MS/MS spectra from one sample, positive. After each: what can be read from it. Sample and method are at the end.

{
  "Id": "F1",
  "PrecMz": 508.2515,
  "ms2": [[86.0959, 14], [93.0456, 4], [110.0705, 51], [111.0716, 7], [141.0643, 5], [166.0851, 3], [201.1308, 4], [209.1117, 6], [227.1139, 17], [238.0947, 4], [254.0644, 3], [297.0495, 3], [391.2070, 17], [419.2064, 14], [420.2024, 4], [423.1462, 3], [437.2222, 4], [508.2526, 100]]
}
C22H34N7O7+; most likely C22H33N7O7 as [M+H]+. No structure assigned. A better scan would help confirm this. Retention time: 2.0 min.
Assigned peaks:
- 86.0959 C5H12N+
- 93.0456 C5H5N2+
- 110.0705 C5H8N3+
- 166.0851 C9H12NO2+
- 209.1117 C7H17N2O5+
- 227.1139 C9H15N4O3+
- 391.2070 C18H27N6O4+
- 508.2526 C22H34N7O7+ precursor

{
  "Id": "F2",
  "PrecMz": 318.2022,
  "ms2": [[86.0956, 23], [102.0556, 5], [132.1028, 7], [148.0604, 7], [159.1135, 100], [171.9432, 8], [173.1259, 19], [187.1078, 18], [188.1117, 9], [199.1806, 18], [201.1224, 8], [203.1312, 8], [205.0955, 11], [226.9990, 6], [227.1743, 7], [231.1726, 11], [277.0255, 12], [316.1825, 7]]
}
Best ion formula, uncertain: C14H28N3O5+. Retention time: 2.0 min.
Candidates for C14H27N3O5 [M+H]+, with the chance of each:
- Ser-Val-Leu, CC(C)CC(NC(=O)C(NC(=O)C(N)CO)C(C)C)C(=O)O (16%)
- Ser-Val-Ile, CCC(C)C(NC(=O)C(NC(=O)C(N)CO)C(C)C)C(=O)O (10%)
- Leu-Ser-Val, CC(C)CC(N)C(=O)NC(CO)C(=O)NC(C(=O)O)C(C)C (5%)
- none of these (69%)
Assigned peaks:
- 86.0956 C5H12N+
- 102.0556 C4H8NO2+
- 148.0604 C5H10NO4+
- 159.1135 C7H15N2O2+
- 187.1078 C8H15N2O3+
- 199.1806 C11H23N2O+
- 201.1224 C9H17N2O3+
- 205.0955 C11H13N2O2+
- 227.1743 C12H23N2O2+ loss of C2H5NO3

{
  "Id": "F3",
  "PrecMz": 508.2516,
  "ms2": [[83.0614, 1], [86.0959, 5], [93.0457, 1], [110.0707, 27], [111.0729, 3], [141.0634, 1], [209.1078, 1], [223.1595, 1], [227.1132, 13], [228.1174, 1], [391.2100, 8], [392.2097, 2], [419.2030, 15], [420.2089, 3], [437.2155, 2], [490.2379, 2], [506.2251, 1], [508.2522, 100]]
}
C22H34N7O7+; most likely C22H33N7O7 as [M+H]+. No structure assigned. Class: Polypeptides. Retention time: 2.0 min.
Candidates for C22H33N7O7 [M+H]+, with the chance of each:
- CC(C)CC(NC(=O)CNC(=O)C1CCC(=O)N1)C(=O)NC(Cc1cnc[nH]1)C(=O)NC(C)C(=O)O (in silico) (12%)
- CCC(C)C(NC(=O)CNC(=O)C1CCC(=O)N1)C(=O)NC(Cc1cnc[nH]1)C(=O)NC(C)C(=O)O (in silico) (7%)
- none of these (81%)
Assigned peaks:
- 86.0959 C5H12N+
- 93.0457 C5H5N2+
- 110.0707 C5H8N3+
- 209.1078 C14H13N2+
- 392.2097 C15H30N5O7+
- 419.2030 C19H27N6O5+ loss of C3H7NO2
- 490.2379 C22H32N7O6+ loss of H2O
- 508.2522 C22H34N7O7+ precursor

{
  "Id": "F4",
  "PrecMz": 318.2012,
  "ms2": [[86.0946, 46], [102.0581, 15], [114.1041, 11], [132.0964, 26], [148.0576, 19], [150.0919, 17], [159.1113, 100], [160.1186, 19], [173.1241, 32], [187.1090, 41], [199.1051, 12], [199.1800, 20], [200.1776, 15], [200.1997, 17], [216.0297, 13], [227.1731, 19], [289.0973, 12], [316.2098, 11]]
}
C14H28N3O5+; most likely C14H27N3O5 as [M+H]+. No structure assigned. Class: Carboxylic acids and derivatives. Retention time: 2.0 min.
Candidates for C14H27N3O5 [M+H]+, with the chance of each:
- Ser-Val-Ile, CCC(C)C(NC(=O)C(NC(=O)C(N)CO)C(C)C)C(=O)O (34%)
- Ser-Val-Leu, CC(C)CC(NC(=O)C(NC(=O)C(N)CO)C(C)C)C(=O)O (10%)
- Val-Ser-Ile, CCC(C)C(NC(=O)C(CO)NC(=O)C(N)C(C)C)C(=O)O (4%)
- none of these (52%)
Assigned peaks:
- 150.0919 C9H12NO+
- 159.1113 C7H15N2O2+
- 187.1090 C11H13N3+•
- 199.1800 C11H23N2O+
- 200.1997 C12H26NO+
- 227.1731 C12H23N2O2+ loss of C2H5NO3

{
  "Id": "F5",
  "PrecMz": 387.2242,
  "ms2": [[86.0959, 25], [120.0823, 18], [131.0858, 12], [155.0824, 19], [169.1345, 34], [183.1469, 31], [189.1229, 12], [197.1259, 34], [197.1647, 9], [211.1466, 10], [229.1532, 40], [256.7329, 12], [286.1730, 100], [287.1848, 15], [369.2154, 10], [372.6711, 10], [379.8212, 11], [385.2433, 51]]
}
Best ion formula, uncertain: C17H31N4O6+. A better scan would help confirm this. Retention time: 2.0 min.
Assigned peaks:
- 86.0959 C5H12N+
- 131.0858 C10H11+
- 189.1229 C8H17N2O3+
- 197.1647 C11H21N2O+
- 229.1532 C11H21N2O3+
- 286.1730 C13H24N3O4+

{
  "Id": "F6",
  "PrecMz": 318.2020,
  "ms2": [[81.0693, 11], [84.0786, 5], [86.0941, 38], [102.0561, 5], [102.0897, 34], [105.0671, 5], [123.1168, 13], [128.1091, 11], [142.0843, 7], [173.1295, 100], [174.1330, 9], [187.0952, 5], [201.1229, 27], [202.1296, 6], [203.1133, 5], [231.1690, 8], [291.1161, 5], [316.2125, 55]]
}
Best ion formula, uncertain: C14H28N3O5+. A better scan would help confirm this. Retention time: 2.1 min.

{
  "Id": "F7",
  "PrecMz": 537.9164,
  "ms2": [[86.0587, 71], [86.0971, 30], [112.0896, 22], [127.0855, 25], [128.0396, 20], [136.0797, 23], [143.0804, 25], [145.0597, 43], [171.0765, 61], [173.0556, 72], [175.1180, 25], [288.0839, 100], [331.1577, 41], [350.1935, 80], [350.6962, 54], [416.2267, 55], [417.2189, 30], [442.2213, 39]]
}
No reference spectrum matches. No formula scored well. Small ions: 145.0597 C5H9N2O3+, 86.0971 C5H12N+, 86.0587 C4H8NO+. Possible markers: 86.0971 (leucine or isoleucine immonium). Retention time: 2.1 min.

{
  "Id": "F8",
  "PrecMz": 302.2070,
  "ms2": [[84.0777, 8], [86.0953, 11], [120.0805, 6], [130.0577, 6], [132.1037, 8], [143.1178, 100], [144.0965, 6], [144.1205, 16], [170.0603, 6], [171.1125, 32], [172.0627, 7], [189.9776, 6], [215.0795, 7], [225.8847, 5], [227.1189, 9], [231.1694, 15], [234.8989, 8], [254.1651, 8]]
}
C14H28N3O4+; most likely C14H27N3O4 as [M+H]+. No structure assigned. Class: Carboxylic acids and derivatives. Retention time: 2.1 min.
Candidates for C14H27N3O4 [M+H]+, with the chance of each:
- Gly-Ile-Leu, CCC(C)C(NC(=O)CN)C(=O)NC(CC(C)C)C(=O)O (10%)
- Gly-Leu-Leu, CC(C)CC(NC(=O)C(CC(C)C)NC(=O)CN)C(=O)O (10%)
- Gly-Ile-Ile, CCC(C)C(NC(=O)C(NC(=O)CN)C(C)CC)C(=O)O (9%)
- Gly-Leu-Ile, CCC(C)C(NC(=O)C(CC(C)C)NC(=O)CN)C(=O)O (8%)
- Ala-Val-Leu, CC(C)CC(NC(=O)C(NC(=O)C(C)N)C(C)C)C(=O)O (6%)
- none of these (57%)
Assigned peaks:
- 86.0953 C5H12N+
- 120.0805 C8H10N+
- 143.1178 C7H15N2O+
- 171.1125 C8H15N2O2+
- 231.1694 C11H23N2O3+ loss of C3H5NO

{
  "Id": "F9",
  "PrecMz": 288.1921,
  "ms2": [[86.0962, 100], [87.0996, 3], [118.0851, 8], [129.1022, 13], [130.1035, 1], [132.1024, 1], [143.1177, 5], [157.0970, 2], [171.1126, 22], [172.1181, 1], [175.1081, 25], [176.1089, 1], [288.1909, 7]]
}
Tentatively Ile-Gly-Val, CCC(C)C(N)C(=O)NCC(=O)NC(C(=O)O)C(C)C or a related isomer (C13H25N3O4, [M+H]+). Class: Polypeptides. Retention time: 2.1 min.
Candidates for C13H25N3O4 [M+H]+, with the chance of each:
- Ile-Gly-Val, CCC(C)C(N)C(=O)NCC(=O)NC(C(=O)O)C(C)C (56%)
- Leu-Gly-Val, CC(C)CC(N)C(=O)NCC(=O)NC(C(=O)O)C(C)C (6%)
- none of these (38%)
Assigned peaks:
- 86.0962 C5H12N+
- 118.0851 C5H12NO2+
- 129.1022 C6H13N2O+
- 143.1177 C7H15N2O+
- 171.1126 C8H15N2O2+
- 175.1081 C7H15N2O3+
- 288.1909 C13H26N3O4+ precursor

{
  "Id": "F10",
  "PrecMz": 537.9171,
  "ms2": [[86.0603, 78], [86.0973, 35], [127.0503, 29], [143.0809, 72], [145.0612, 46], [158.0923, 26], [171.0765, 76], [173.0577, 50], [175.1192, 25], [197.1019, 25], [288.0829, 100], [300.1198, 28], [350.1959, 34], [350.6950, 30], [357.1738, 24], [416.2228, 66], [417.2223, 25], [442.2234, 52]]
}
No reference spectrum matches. No formula scored well. Small ions: 86.0973 C5H12N+, 86.0603 C4H8NO+. Possible markers: 86.0973 (leucine or isoleucine immonium). Retention time: 2.1 min.

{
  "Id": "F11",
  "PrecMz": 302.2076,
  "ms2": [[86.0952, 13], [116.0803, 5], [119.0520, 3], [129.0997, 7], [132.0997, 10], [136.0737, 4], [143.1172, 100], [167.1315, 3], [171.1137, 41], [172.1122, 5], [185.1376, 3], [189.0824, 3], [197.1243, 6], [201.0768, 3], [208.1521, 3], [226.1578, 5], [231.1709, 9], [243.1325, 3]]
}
C14H28N3O4+; most likely C14H27N3O4 as [M+H]+. No structure assigned. A better scan would help confirm this. Retention time: 2.1 min.
Candidates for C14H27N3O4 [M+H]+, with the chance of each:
- Gly-Ile-Leu, CCC(C)C(NC(=O)CN)C(=O)NC(CC(C)C)C(=O)O (8%)
- Gly-Leu-Leu, CC(C)CC(NC(=O)C(CC(C)C)NC(=O)CN)C(=O)O (8%)
- Gly-Ile-Ile, CCC(C)C(NC(=O)C(NC(=O)CN)C(C)CC)C(=O)O (7%)
- Gly-Leu-Ile, CCC(C)C(NC(=O)C(CC(C)C)NC(=O)CN)C(=O)O (6%)
- Ala-Val-Leu, CC(C)CC(NC(=O)C(NC(=O)C(C)N)C(C)C)C(=O)O (5%)
- none of these (66%)
Assigned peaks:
- 86.0952 C5H12N+
- 116.0803 C4H10N3O+
- 143.1172 C7H15N2O+
- 172.1122 C12H14N+
- 231.1709 C11H23N2O3+ loss of C3H5NO

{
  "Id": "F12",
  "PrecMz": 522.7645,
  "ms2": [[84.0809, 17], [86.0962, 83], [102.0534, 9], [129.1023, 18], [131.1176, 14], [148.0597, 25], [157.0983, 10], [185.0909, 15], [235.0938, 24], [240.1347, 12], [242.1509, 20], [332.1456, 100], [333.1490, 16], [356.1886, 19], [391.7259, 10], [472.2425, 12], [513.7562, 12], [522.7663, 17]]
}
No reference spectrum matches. No formula scored well. Small ions: 86.0962 C5H12N+, 84.0809 C5H10N+. Possible markers: 86.0962 (leucine or isoleucine immonium), 84.0809 (lysine or pipecolate immonium). Retention time: 2.1 min.

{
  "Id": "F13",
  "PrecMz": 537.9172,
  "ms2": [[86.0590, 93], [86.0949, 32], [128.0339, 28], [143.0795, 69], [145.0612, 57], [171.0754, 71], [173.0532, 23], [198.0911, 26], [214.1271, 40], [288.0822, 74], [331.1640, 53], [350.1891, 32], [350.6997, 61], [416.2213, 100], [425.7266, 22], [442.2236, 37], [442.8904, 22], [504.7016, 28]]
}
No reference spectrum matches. No formula scored well. Small ions: 128.0339 C5H6NO3+, 86.0590 C4H8NO+. Retention time: 2.1 min.

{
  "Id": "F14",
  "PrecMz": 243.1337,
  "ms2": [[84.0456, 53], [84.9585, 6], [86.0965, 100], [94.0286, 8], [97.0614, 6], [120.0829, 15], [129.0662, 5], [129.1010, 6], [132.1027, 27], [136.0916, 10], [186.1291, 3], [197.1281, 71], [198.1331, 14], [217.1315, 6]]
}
C11H19N2O4+; most likely C11H18N2O4 as [M+H]+. No structure assigned. Class: Carboxylic acids and derivatives. Retention time: 2.1 min.
Candidates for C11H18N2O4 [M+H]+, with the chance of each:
- 3-(5-butan-2-yl-3,6-dioxopiperazin-2-yl)propanoic acid, CCC(C)C1NC(=O)C(CCC(=O)O)NC1=O (7%)
- PyroglutamylIsoleucine, CCC(C)C(NC(=O)C1CCC(=O)N1)C(=O)O (6%)
- Pyroglutamylleucine, CC(C)CC(NC(=O)C1CCC(=O)N1)C(=O)O (5%)
- none of these (82%)
Assigned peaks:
- 86.0965 C5H12N+
- 94.0286 C5H4NO+
- 129.0662 C5H9N2O2+
- 129.1010 C6H13N2O+
- 132.1027 C6H14NO2+
- 197.1281 C10H17N2O2+ loss of CH2O2

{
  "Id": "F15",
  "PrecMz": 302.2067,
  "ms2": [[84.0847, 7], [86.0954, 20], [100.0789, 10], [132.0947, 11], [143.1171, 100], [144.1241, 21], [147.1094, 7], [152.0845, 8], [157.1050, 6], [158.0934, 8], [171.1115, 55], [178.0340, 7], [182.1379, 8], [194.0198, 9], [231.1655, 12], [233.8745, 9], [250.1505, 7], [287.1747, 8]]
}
Best ion formula, uncertain: C14H28N3O4+. Class: Carboxylic acids and derivatives. Retention time: 2.1 min.
Candidates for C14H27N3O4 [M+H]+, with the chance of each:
- Gly-Ile-Leu, CCC(C)C(NC(=O)CN)C(=O)NC(CC(C)C)C(=O)O (9%)
- Val-Ala-Ile, CCC(C)C(NC(=O)C(C)NC(=O)C(N)C(C)C)C(=O)O (9%)
- Gly-Ile-Ile, CCC(C)C(NC(=O)C(NC(=O)CN)C(C)CC)C(=O)O (8%)
- Ala-Val-Leu, CC(C)CC(NC(=O)C(NC(=O)C(C)N)C(C)C)C(=O)O (7%)
- Gly-Leu-Ile, CCC(C)C(NC(=O)C(CC(C)C)NC(=O)CN)C(=O)O (7%)
- none of these (60%)
Assigned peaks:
- 86.0954 C5H12N+
- 143.1171 C7H15N2O+
- 171.1115 C8H15N2O2+

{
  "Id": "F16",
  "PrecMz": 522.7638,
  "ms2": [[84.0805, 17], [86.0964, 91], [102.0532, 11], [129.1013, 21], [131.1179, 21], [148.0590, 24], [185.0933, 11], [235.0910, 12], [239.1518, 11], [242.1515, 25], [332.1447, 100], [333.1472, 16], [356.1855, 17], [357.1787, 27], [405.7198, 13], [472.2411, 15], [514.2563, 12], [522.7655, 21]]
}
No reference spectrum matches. No formula scored well. Small ions: 86.0964 C5H12N+, 84.0805 C5H10N+. Possible markers: 86.0964 (leucine or isoleucine immonium), 84.0805 (lysine or pipecolate immonium). Retention time: 2.1 min.

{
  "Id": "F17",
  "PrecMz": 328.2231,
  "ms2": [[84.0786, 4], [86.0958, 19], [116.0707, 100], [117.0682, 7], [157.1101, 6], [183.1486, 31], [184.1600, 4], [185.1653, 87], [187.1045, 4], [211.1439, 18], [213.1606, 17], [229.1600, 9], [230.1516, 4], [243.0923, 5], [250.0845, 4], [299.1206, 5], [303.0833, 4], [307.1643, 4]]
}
Tentatively Ile-Val-Pro, CCC(C)C(N)C(=O)NC(C(=O)N1CCCC1C(=O)O)C(C)C or a related isomer (C16H29N3O4, [M+H]+). Retention time: 2.1 min.
Candidates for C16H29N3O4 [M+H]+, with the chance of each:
- Val-Leu-Pro, CC(C)CC(NC(=O)C(N)C(C)C)C(=O)N1CCCC1C(=O)O (29%)
- Val-Ile-Pro, CCC(C)C(NC(=O)C(N)C(C)C)C(=O)N1CCCC1C(=O)O (15%)
- Ile-Val-Pro, CCC(C)C(N)C(=O)NC(C(=O)N1CCCC1C(=O)O)C(C)C (3%)
- Leu-Val-Pro, CC(C)CC(N)C(=O)NC(C(=O)N1CCCC1C(=O)O)C(C)C (3%)
- none of these (50%)
Assigned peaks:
- 86.0958 C5H12N+
- 116.0707 C5H10NO2+
- 183.1486 C10H19N2O+
- 185.1653 C10H21N2O+
- 211.1439 C11H19N2O2+
- 213.1606 C11H21N2O2+

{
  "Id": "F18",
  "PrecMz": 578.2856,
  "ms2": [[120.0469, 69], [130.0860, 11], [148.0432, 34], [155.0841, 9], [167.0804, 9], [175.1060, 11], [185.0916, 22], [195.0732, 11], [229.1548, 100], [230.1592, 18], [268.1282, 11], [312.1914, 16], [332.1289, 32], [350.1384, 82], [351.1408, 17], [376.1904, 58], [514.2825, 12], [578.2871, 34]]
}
C24H44N5O9S+; most likely C24H43N5O9S as [M+H]+. No structure assigned. Retention time: 2.1 min.
Assigned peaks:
- 120.0469 C4H10NOS+
- 130.0860 C6H12NO2+
- 148.0432 C5H10NO2S+
- 155.0841 C12H11+
- 167.0804 C8H11N2O2+
- 185.0916 C8H13N2O3+
- 229.1548 C11H21N2O3+
- 268.1282 C12H18N3O4+
- 312.1914 C15H26N3O4+
- 350.1384 C13H24N3O6S+
- 514.2825 C23H40N5O8+ loss of CH4OS
- 578.2871 C24H44N5O9S+ precursor

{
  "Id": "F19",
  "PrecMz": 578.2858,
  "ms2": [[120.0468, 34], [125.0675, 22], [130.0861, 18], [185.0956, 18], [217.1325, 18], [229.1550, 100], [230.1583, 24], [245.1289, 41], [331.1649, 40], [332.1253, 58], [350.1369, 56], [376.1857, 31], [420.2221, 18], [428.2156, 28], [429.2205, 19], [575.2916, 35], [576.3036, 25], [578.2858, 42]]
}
C24H44N5O9S+; most likely C24H43N5O9S as [M+H]+. No structure assigned. A better scan would help confirm this. Retention time: 2.2 min.
Assigned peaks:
- 120.0468 C4H10NOS+
- 130.0861 C6H12NO2+
- 185.0956 C13H13O+
- 217.1325 C13H17N2O+
- 229.1550 C11H21N2O3+
- 245.1289 C14H17N2O2+
- 331.1649 C10H27N4O6S+
- 332.1253 C13H22N3O5S+
- 350.1369 C13H24N3O6S+
- 376.1857 C11H30N5O7S+
- 429.2205 C20H33N2O8+
- 578.2858 C24H44N5O9S+ precursor

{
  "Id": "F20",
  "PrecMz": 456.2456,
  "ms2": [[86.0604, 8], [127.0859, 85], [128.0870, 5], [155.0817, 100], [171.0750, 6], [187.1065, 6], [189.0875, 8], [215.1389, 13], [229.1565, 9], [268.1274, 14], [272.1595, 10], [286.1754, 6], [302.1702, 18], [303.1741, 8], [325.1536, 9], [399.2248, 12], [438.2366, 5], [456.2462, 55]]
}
C20H34N5O7+; most likely C20H33N5O7 as [M+H]+. No structure assigned. Retention time: 2.2 min.
Assigned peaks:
- 86.0604 C4H8NO+
- 127.0859 C6H11N2O+
- 155.0817 C7H11N2O2+
- 171.0750 C7H11N2O3+
- 187.1065 C8H15N2O3+
- 189.0875 C7H13N2O4+
- 215.1389 C10H19N2O3+
- 268.1274 C12H18N3O4+
- 272.1595 C12H22N3O4+
- 286.1754 C13H24N3O4+
- 302.1702 C13H24N3O5+
- 325.1536 C19H21N2O3+
- 399.2248 C18H31N4O6+ loss of C2H3NO
- 438.2366 C20H32N5O6+ loss of H2O
- 456.2462 C20H34N5O7+ precursor

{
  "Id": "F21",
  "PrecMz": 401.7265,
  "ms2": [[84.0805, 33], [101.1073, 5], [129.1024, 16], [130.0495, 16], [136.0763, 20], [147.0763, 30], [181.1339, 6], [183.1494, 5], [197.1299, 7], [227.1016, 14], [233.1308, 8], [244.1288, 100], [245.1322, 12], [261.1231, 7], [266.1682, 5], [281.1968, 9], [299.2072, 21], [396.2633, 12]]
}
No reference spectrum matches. No formula scored well. Small ions: 136.0763 C8H10NO+, 130.0495 C5H8NO3+, 129.1024 C6H13N2O+, 101.1073 C5H13N2+, 84.0805 C5H10N+. Possible markers: 136.0763 (tyrosine immonium), 84.0805 (lysine or pipecolate immonium). Retention time: 2.2 min.

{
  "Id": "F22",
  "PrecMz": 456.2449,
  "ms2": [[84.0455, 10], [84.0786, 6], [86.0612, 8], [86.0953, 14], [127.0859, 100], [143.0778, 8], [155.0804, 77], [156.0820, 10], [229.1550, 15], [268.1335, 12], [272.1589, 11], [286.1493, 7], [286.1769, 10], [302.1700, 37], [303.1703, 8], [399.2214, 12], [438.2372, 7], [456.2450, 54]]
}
C20H34N5O7+; most likely C20H33N5O7 as [M+H]+. No structure assigned. Retention time: 2.2 min.
Assigned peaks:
- 86.0953 C5H12N+
- 127.0859 C6H11N2O+
- 155.0804 C7H11N2O2+
- 229.1550 C11H21N2O3+
- 268.1335 C17H18NO2+
- 272.1589 C12H22N3O4+
- 286.1493 C11H20N5O4+
- 302.1700 C13H24N3O5+
- 303.1703 C17H23N2O3+
- 399.2214 C18H31N4O6+ loss of C2H3NO
- 456.2450 C20H34N5O7+ precursor

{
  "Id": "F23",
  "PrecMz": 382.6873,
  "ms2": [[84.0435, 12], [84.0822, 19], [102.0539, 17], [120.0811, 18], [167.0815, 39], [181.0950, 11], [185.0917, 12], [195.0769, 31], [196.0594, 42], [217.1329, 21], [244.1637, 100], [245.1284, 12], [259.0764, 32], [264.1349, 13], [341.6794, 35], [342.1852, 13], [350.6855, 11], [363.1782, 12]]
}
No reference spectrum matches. No formula scored well. Small ions: 120.0811 C8H10N+, 102.0539 C4H8NO2+. Possible markers: 120.0811 (phenylalanine immonium). Retention time: 2.2 min.

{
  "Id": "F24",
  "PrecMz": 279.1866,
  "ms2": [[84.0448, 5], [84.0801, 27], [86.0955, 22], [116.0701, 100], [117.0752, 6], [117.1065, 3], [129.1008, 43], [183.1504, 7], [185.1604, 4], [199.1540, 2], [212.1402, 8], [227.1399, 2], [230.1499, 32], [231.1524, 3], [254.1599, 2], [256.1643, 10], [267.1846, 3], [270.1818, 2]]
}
Best ion formula, uncertain: C19H23N2+. A better scan would help confirm this. Some main peaks are unassigned, so the spectrum may be mixed. Retention time: 2.2 min.

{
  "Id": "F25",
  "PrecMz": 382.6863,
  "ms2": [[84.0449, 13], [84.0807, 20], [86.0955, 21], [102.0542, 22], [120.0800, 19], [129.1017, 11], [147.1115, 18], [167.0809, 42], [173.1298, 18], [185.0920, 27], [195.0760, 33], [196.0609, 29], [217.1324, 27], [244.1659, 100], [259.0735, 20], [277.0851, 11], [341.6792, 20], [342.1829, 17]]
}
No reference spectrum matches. No formula scored well. Small ions: 147.1115 C6H15N2O2+, 120.0800 C8H10N+, 102.0542 C4H8NO2+, 86.0955 C5H12N+, 84.0807 C5H10N+, 84.0449 C4H6NO+. Possible markers: 120.0800 (phenylalanine immonium), 86.0955 (leucine or isoleucine immonium), 84.0807 (lysine or pipecolate immonium). Retention time: 2.2 min.

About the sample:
Species named by the depositors: Homo sapiens
Instrument: maXis
Material: culture supernatant
Setting: aerobic
Method: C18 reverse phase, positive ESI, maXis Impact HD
Strain: Streptococcus vestibularis F0396
Medium: brain heart infusion broth
Extract: SPE, 100% methanol elution
Study: HMP cultures full set
Tags: bacteria, cultures, gut
